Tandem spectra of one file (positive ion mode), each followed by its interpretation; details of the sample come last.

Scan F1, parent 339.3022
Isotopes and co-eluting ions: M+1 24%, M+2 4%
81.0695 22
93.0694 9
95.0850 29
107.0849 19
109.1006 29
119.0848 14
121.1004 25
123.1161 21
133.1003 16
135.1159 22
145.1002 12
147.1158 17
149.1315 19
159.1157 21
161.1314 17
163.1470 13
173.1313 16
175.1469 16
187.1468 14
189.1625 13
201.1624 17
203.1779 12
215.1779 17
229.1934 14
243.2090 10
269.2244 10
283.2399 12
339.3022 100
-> Mass differences fit C4H8 to 283.2399. Ion formula probably C25H39+. RT 7.1 min. Energy setting: 27.
Candidates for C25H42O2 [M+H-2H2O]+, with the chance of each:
15% CC(=CCCC(C)C1CCC2(C)CC3(O)C(C)CCC3C(C)=CCC12)CO
7% CC(=CCCC(C)C1(O)CCC(C)=CCC=C(C)CCC=C(C)CC1)CO
78% other

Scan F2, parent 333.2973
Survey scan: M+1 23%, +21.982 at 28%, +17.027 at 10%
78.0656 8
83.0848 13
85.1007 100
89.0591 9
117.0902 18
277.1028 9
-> Tentatively 2-[2-(2-tridecoxyethoxy)ethoxy]ethanol, CCCCCCCCCCCCCOCCOCCOCCO or a related isomer (C19H40O4, [M+H]+). RT 7.0 min. Energy setting: 27.
Candidates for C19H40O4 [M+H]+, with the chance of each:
26% 1-[1-(1-decoxypropan-2-yloxy)propan-2-yloxy]propan-2-ol, CCCCCCCCCCOCC(C)OCC(C)OCC(C)O
11% 2-[2-(2-tridecoxyethoxy)ethoxy]ethanol, CCCCCCCCCCCCCOCCOCCOCCO
3% CC(CO)OCC(C)OCC(C)OC(C)(C)C(C)CC(C)(C)C
60% other

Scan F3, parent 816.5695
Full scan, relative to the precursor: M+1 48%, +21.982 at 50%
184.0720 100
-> Probably PC 36:3;O2, C44H82NO10P, as [M+H]+. RT 7.1 min. Energy setting: 27.

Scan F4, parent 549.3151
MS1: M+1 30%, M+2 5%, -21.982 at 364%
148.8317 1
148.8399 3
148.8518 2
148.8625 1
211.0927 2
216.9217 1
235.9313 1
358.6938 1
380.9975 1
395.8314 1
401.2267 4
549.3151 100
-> Ion formula probably C32H46NaO6+. Another ion of the same compound would help confirm this. RT 7.1 min. Energy setting: 27.

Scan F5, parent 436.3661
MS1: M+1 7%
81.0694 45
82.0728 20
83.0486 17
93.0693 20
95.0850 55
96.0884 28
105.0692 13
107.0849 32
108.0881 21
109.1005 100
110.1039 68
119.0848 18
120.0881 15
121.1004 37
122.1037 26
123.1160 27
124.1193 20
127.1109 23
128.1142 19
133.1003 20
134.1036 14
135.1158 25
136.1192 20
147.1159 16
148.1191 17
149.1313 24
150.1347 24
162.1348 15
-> Fragments with one fitting formula: 109.1005 C8H13+, 95.0850 C7H11+, 81.0694 C6H9+. RT 7.2 min. Energy setting: 27.

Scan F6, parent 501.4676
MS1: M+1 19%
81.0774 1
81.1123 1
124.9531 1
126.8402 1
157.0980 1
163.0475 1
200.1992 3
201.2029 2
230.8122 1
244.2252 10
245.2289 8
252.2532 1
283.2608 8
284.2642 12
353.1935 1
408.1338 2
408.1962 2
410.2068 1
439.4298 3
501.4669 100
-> Ion formula probably C30H62NO4+. What was isolated is the M+1 isotope of that ion. RT 7.0 min. Energy setting: 27.

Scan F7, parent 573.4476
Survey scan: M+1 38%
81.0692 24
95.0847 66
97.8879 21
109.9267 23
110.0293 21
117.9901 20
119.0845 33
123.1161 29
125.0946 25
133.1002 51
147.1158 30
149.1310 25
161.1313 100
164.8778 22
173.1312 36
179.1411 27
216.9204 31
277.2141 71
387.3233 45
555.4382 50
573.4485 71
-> Ion formula probably C36H61O5+. This scan alone may not settle the call. RT 7.0 min. Energy setting: 27.

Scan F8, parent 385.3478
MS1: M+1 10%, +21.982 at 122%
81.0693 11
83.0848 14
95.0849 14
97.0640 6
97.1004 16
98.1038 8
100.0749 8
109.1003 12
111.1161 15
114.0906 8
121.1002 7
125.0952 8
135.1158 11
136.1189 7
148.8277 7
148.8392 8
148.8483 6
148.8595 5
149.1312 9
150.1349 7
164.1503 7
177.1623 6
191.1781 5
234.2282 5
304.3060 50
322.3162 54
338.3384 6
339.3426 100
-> Mass differences fit CH2O2 to 339.3426. Ion formula C23H46NO3+; adduct and structure open. What was isolated is the M+1 isotope of that ion. RT 7.1 min. Energy setting: 27.

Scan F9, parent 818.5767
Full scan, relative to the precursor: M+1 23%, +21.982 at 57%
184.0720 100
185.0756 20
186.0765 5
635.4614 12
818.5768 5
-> Tentatively the lipid PC 36:3;O2 (C44H82NO10P, [M+H]+). What was isolated is the M+2 isotope of that ion. RT 7.1 min. Energy setting: 27.

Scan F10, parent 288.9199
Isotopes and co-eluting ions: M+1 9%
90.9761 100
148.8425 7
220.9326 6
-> Reads as inorganic or metal-containing ion. This scan alone may not settle the call. RT 7.1 min. Energy setting: 27.

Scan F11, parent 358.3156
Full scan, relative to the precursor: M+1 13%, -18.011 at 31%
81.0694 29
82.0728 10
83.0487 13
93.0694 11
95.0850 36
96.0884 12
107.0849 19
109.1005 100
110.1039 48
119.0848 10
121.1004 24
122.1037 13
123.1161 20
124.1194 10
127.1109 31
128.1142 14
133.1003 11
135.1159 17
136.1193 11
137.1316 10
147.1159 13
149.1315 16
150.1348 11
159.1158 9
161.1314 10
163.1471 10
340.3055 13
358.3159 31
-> Ion formula probably C25H41O+. What was isolated is the M+1 isotope of that ion. RT 7.2 min. Energy setting: 27.

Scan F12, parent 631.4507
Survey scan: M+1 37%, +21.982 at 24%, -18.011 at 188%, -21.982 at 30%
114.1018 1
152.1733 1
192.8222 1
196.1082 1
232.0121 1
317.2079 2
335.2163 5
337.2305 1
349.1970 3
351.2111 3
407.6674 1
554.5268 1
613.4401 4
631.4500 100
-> Mass differences fit H2O to 613.4401. Ion formula probably C36H64NaO7+. Another ion of the same compound would help confirm this. RT 7.1 min. Energy setting: 27.

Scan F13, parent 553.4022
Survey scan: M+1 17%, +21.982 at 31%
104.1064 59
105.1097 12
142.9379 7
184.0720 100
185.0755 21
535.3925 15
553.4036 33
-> Probably PC O-20:0, C28H58NO7P, as [M+H]+. What was isolated is the M+1 isotope of that ion. RT 7.1 min. Energy setting: 27.

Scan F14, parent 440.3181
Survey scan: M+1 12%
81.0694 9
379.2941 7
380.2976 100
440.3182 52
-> Mass differences fit C2H4O2 to 380.2976. Ion formula probably C27H44NaO3+. What was isolated is the M+1 isotope of that ion. RT 7.2 min. Energy setting: 27.

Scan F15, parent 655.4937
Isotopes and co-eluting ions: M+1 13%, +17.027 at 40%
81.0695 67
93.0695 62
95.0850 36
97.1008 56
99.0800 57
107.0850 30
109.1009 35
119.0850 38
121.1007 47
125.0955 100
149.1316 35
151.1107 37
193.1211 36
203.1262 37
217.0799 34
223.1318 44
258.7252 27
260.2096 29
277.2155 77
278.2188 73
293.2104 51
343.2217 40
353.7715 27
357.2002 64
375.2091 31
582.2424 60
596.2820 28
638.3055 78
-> Fragments with one fitting formula: 97.1008 C7H13+, 93.0695 C7H9+, 81.0695 C6H9+. RT 7.0 min. Energy setting: 27.

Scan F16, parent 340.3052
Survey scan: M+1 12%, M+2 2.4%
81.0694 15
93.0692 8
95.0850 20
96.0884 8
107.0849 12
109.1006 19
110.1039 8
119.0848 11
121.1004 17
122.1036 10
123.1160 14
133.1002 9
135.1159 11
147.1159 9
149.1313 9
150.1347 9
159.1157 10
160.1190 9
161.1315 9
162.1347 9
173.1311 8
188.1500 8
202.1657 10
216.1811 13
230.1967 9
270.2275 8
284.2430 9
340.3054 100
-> Mass differences fit C4H8 to 284.2430. Ion formula probably C25H39+. What was isolated is the M+1 isotope of that ion. RT 7.2 min. Energy setting: 27.

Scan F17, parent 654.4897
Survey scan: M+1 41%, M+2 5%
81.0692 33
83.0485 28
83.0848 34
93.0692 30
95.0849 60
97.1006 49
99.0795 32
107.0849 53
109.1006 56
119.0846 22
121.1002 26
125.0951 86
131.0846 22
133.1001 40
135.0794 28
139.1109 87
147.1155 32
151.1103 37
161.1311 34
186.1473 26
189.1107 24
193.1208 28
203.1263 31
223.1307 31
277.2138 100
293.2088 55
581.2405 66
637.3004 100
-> Fragments with one fitting formula: 109.1006 C8H13+, 107.0849 C8H11+, 95.0849 C7H11+. RT 7.0 min. Energy setting: 27.

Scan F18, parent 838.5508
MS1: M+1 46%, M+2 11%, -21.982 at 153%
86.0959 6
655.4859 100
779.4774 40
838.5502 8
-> Mass differences fit C3H9N to 779.4774. Probably PC 36:3;O2, C44H82NO10P, as [M+Na]+. Another ion of the same compound would help confirm this. RT 7.2 min. Energy setting: 27.

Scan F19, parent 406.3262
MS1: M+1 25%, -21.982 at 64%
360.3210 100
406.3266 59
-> Mass differences fit CH2O2 to 360.3210. C23H45NNaO3+; most likely C23H45NO3 as [M+Na]+. No structure assigned. Another ion of the same compound would help confirm this. RT 7.1 min. Energy setting: 27.

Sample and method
Source: Helicoverpa armigera
Mass spectrometer: Thermo Fusion Tribrid Orbitrap
Study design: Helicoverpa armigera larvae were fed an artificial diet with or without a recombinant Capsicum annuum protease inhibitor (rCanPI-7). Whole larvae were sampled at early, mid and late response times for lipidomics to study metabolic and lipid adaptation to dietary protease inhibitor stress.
Sample: medium: artificial diet; treatment: artificial diet (control); method: positive mode; time: late response (48 h); material: whole larvae
Project: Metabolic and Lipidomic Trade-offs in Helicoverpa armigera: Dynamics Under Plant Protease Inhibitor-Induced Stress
